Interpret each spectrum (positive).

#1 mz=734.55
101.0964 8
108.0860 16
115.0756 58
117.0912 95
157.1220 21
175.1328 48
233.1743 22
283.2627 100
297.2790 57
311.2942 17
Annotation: Fragments with one fitting formula: 117.0912 C6H13O2+, 115.0756 C6H11O2+, 101.0964 C6H13O+. Formula: undetermined. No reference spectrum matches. tR 557 s.

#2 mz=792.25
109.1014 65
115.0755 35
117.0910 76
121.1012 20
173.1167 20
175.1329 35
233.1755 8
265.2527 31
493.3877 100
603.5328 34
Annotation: Fragments with one fitting formula: 115.0755 C6H11O2+, 109.1014 C8H13+. Formula: undetermined. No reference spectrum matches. tR 600 s.

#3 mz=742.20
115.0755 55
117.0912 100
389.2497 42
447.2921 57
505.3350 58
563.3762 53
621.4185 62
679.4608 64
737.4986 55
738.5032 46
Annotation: Fragments with one fitting formula: 117.0912 C6H13O2+, 115.0755 C6H11O2+. Formula: undetermined. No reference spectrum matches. tR 556 s.

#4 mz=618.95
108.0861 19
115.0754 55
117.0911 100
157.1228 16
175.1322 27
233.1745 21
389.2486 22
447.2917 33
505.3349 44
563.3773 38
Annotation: Fragments with one fitting formula: 157.1228 C9H17O2+, 117.0911 C6H13O2+, 115.0754 C6H11O2+. Formula: undetermined. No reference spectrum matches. tR 621 s.

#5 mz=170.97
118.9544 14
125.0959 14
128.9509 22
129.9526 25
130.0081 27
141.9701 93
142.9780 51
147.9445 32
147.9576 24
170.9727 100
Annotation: Likely inorganic or metal-containing ion. tR 703 s.

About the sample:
Organisms in the study include: Homo sapiens, Felis catus
Instrument: qExactive
Extract: 70% methanol swab extract
Method: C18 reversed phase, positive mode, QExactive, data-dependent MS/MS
Title: Fermentation Festival Samples GNPS
Keywords: Fermentation
